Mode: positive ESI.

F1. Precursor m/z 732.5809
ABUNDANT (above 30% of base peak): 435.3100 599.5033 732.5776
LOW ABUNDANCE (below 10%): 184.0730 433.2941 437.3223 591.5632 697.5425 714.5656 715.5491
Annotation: Tentative formulas, best first: C44H78NO7+ (score 0.13, explains 88%). Neutral losses: C2H8NO4P to 591.5632. Retention 443 s.

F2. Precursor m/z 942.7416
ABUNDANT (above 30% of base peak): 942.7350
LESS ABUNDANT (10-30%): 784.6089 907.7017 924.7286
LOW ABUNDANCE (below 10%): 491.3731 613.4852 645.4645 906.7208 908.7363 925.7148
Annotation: Neutral losses: NH3 to 925.7148, 2 H2O to 906.7208. Retention 444 s.

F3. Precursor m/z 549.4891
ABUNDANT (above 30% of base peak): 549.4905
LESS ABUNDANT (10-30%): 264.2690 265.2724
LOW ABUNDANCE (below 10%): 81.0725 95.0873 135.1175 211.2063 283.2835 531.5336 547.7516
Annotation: Tentative composition C35H65O4+. Another ion of the same compound would help confirm this. Retention 448 s.

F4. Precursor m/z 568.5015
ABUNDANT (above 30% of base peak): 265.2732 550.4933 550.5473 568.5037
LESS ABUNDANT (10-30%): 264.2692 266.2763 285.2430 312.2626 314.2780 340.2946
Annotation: The ion is C35H67O5+. The selected precursor is its M+1 isotope peak. Retention 448 s.

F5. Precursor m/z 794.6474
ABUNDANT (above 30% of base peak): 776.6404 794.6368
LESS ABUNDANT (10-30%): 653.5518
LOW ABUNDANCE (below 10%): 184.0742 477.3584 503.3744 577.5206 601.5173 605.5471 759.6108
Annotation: Neutral losses: H2O to 776.6404, H2O + NH3 to 759.6108. Retention 449 s.

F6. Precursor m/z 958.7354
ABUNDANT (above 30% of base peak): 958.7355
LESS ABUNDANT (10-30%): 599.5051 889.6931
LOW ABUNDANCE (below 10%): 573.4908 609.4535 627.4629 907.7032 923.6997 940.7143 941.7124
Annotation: Neutral losses: NH3 to 941.7124, H2O + NH3 to 923.6997. Retention 449 s.

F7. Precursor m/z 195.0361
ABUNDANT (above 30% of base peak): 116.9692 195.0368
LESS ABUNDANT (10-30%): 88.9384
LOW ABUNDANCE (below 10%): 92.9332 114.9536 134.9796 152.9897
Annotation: Likely inorganic or metal-containing ion. Estimated probability 0.80. Retention 450 s.

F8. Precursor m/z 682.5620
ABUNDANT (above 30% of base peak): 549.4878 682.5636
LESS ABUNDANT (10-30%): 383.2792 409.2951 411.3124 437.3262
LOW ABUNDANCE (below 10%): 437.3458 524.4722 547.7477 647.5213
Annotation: Tentative composition C40H76NO7+. Estimated probability 0.65. Retention 451 s.
Peak assignments: 383.2792 C22H39O5+ | 409.2951 C24H41O5+ | 411.3124 C24H43O5+ | 437.3262 C26H45O5+ | 437.3458 C23H49O7+ | 549.4878 C35H65O4+ loss of C5H11NO3 | 682.5636 precursor

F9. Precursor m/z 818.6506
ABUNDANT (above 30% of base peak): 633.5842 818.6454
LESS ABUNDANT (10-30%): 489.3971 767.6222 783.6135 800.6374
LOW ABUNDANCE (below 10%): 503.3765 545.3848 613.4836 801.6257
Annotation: Neutral losses: NH3 to 801.6257, H2O + NH3 to 783.6135. Retention 452 s.

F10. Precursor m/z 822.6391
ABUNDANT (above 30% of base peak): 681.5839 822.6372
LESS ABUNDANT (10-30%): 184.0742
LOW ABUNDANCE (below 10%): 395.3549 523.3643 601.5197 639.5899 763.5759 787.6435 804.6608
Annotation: Tentatively the lipid PC O-40:5 (C48H88NO7P, [M+H]+). Estimated probability 0.56. Retention 452 s.
Peak assignments: 184.0742 C5H15NO4P+ | 395.3549 C25H47O3+ | 822.6372 precursor

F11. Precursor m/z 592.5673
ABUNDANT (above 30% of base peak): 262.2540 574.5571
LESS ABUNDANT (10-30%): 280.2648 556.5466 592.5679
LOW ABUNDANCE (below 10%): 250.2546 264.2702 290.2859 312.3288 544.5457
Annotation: Tentatively the lipid Cer 38:2;O2 (C38H73NO3, [M+H]+). Estimated probability 0.59. Retention 453 s.
Peak assignments: 250.2546 C17H32N+ | 262.2540 C18H32N+ | 264.2702 C18H34N+ | 280.2648 C18H34NO+ | 556.5466 C38H70NO+ loss of 2 H2O | 574.5571 C38H72NO2+ loss of H2O | 592.5679 precursor

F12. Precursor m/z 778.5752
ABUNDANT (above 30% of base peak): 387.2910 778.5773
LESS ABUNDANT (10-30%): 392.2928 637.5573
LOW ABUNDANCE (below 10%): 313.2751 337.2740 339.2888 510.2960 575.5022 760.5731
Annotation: Tentatively the lipid PE O-40:6 (C45H80NO7P, [M+H]+). Estimated probability 0.53. Retention 453 s.
Peak assignments: 313.2751 C19H37O3+ | 337.2740 C21H37O3+ | 339.2888 C21H39O3+ | 387.2910 C25H39O3+ | 392.2928 C20H43NO4P+ | 510.2960 C27H45NO6P+ | 575.5022 C37H67O4+ | 637.5573 C43H73O3+ loss of C2H8NO4P | 778.5773 precursor

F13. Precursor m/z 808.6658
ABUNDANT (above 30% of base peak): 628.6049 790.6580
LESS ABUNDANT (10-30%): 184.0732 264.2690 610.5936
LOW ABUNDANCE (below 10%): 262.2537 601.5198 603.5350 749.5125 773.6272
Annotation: Ion C48H90NO8+, likely [M+H]+ of C48H89NO8; structure open. Likely class: Sphingolipids. Estimated probability 0.89. Retention 454 s.
Peak assignments: 184.0732 C9H12O4+• | 262.2537 C18H32N+ | 264.2690 C18H34N+ | 601.5198 C39H69O4+ | 603.5350 C39H71O4+ | 610.5936 C42H76NO+ loss of C6H14O7 | 628.6049 C42H78NO2+ loss of C6H12O6 | 773.6272 C48H85O7+ loss of H2O + NH3 | 790.6580 C48H88NO7+ loss of H2O

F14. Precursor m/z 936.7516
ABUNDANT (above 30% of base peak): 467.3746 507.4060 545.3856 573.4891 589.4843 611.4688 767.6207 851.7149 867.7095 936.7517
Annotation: Unassigned. Retention 454 s.

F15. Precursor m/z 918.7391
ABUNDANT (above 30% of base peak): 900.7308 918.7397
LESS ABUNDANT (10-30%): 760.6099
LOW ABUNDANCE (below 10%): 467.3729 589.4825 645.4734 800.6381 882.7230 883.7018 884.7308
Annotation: Neutral losses: H2O to 900.7308, H2O + NH3 to 883.7018, 2 H2O to 882.7230. Retention 457 s.

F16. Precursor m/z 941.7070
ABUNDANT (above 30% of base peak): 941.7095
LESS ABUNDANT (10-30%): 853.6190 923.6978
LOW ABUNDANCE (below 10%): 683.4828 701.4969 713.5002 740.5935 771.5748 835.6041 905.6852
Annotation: Neutral losses: H2O to 923.6978, 2 H2O to 905.6852. Retention 457 s.

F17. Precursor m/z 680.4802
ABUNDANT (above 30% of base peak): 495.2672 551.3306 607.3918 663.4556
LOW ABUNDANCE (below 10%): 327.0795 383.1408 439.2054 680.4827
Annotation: [M+NH4]+ of C42H63O4P, probably Tris(2,4-di-tert-butylphenyl)phosphate, CC(C)(C)c1ccc(OP(=O)(Oc2ccc(C(C)(C)C)cc2C(C)(C)C)Oc2ccc(C(C)(C)C)cc2C(C)(C)C)c(C(C)(C)C)c1. Likely class: Organic phosphoric acids and derivatives. Estimated probability 0.73. Retention 459 s.
Peak assignments: 439.2054 C26H32O4P+ | 495.2672 C30H40O4P+ loss of C12H27N | 551.3306 C34H48O4P+ loss of C8H19N | 607.3918 C38H56O4P+ loss of C4H11N | 663.4556 C42H64O4P+ loss of NH3 | 680.4827 precursor
Chance of each structure for C42H63O4P [M+NH4]+: Tris(2,4-di-tert-butylphenyl)phosphate, CC(C)(C)c1ccc(OP(=O)(Oc2ccc(C(C)(C)C)cc2C(C)(C)C)Oc2ccc(C(C)(C)C)cc2C(C)(C)C)c(C(C)(C)C)c1: 0.73 | tris(3,5-ditert-butylphenyl) phosphate, CC(C)(C)c1cc(OP(=O)(Oc2cc(C(C)(C)C)cc(C(C)(C)C)c2)Oc2cc(C(C)(C)C)cc(C(C)(C)C)c2)cc(C(C)(C)C)c1: 0.04 | not listed: 0.23

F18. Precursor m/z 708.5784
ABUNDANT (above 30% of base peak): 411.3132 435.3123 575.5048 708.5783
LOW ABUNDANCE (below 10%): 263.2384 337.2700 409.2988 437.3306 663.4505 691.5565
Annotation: Ion C42H78NO7+, likely [M+NH4]+ of C42H74O7; structure open. Estimated probability 0.96. Retention 459 s.
Peak assignments: 411.3132 C24H43O5+ | 435.3123 C26H43O5+ | 575.5048 C37H67O4+ loss of C5H11NO3 | 708.5783 precursor

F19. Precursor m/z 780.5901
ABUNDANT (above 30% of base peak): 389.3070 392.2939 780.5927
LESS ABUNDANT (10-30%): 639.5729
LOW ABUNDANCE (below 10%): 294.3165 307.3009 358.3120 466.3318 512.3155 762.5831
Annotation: Tentatively the lipid PE O-40:5 (C45H82NO7P, [M+H]+). Estimated probability 0.52. Retention 462 s.
Peak assignments: 389.3070 C25H41O3+ | 512.3155 C27H47NO6P+ | 639.5729 C43H75O3+ loss of C2H8NO4P | 780.5927 precursor

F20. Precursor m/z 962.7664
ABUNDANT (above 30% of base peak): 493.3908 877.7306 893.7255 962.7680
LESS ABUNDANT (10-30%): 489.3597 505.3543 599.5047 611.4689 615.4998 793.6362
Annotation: No annotation. Retention 462 s.

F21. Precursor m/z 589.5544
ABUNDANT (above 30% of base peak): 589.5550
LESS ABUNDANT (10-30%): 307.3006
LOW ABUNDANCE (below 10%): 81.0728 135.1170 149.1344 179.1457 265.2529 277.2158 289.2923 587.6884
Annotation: Tentative formulas, best first: C39H73O3+ (score 0.92, explains 49%). The first would be C39H72O3 as [M+H]+. If C39H73O3+: fragments: 307.3006 C21H39O+, 277.2158 C18H29O2+, 265.2529 C18H33O+, 135.1170 C10H15+. Retention 463 s.

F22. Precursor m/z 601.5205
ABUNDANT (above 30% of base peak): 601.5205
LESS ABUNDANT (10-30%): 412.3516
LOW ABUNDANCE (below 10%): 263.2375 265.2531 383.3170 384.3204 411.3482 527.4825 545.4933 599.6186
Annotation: Tentative composition C39H69O4+. Another ion of the same compound would help confirm this. Estimated probability 0.65. Retention 463 s.
Peak assignments: 263.2375 C18H31O+ | 265.2531 C18H33O+ | 383.3170 C23H43O4+ | 411.3482 C25H47O4+ loss of C14H22 | 527.4825 C36H63O2+ loss of C3H6O2 | 545.4933 C36H65O3+ loss of C3H4O | 601.5205 precursor

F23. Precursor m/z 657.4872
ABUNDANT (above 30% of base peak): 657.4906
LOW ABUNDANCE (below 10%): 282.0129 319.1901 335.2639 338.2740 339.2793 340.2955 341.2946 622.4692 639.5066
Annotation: Tentative composition C39H70KO5+. Another ion of the same compound would help confirm this. Retention 464 s.

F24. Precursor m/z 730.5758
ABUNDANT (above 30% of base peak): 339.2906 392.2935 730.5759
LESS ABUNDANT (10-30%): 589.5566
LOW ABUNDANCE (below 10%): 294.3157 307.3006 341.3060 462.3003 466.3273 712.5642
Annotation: Tentatively the lipid PE O-36:2 (C41H80NO7P, [M+H]+). Estimated probability 0.55. Retention 464 s.
Peak assignments: 294.3157 C20H40N+ | 339.2906 C21H39O3+ | 462.3003 C23H45NO6P+ | 589.5566 C39H73O3+ loss of C2H8NO4P | 712.5642 C41H79NO6P+ loss of H2O | 730.5759 precursor

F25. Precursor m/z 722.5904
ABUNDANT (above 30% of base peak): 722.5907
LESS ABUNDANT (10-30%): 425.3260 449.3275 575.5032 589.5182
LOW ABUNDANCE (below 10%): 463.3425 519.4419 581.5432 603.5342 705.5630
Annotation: Tentative composition C43H80NO7+. Retention 467 s.
Peak assignments: 425.3260 C25H45O5+ | 449.3275 C27H45O5+ | 463.3425 C28H47O5+ | 519.4419 C33H59O4+ | 575.5032 C37H67O4+ loss of C6H13NO3 | 589.5182 C38H69O4+ loss of C5H11NO3 | 603.5342 C39H71O4+ loss of C4H9NO3 | 722.5907 precursor

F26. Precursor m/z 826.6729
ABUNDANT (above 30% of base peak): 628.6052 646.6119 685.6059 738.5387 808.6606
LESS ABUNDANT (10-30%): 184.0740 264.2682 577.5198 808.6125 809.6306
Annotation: The ion is C48H92NO9+. A better scan would help confirm this. Retention 467 s.

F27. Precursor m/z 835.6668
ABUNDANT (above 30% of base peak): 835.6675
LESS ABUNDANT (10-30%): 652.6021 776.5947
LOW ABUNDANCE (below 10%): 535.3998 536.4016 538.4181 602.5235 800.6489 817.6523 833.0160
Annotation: Ion C47H93N2NaO6P+, likely [M+Na]+ of C47H93N2O6P; structure open. Estimated probability 0.74. Retention 467 s.
Peak assignments: 776.5947 C44H84NNaO6P+ loss of C3H9N | 835.6675 precursor

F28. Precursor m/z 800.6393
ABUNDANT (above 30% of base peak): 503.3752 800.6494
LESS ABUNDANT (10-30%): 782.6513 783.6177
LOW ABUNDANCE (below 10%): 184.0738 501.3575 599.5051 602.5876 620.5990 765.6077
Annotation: Neutral losses: NH3 to 783.6177, H2O + NH3 to 765.6077. Retention 468 s.

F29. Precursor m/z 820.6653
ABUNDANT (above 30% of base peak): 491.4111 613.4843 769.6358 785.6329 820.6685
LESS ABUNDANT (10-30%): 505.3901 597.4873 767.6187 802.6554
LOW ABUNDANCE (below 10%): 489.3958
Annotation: Tentative composition C49H90NO8+. Estimated probability 0.51. Retention 472 s.
Peak assignments: 489.3958 C31H53O4+ | 491.4111 C31H55O4+ | 505.3901 C31H53O5+ | 767.6187 C49H83O6+ loss of 2 H2O + NH3 | 785.6329 C49H85O7+ loss of H2O + NH3 | 802.6554 C49H88NO7+ loss of H2O | 820.6685 precursor

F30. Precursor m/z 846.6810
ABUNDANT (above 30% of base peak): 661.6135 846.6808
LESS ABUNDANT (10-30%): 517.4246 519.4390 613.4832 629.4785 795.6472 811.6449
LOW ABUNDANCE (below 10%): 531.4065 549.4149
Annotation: Tentative composition C51H92NO8+. Retention 477 s.
Peak assignments: 517.4246 C33H57O4+ | 519.4390 C33H59O4+ | 531.4065 C33H55O5+ | 549.4149 C33H57O6+ | 613.4832 C39H65O5+ | 629.4785 C39H65O6+ | 661.6135 C43H81O4+ loss of C8H11NO4 | 811.6449 C51H87O7+ loss of H2O + NH3 | 846.6808 precursor

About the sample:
Organism listed for the study: Homo sapiens/Rattus norvegicus
Method: QTOF positive mode
Title: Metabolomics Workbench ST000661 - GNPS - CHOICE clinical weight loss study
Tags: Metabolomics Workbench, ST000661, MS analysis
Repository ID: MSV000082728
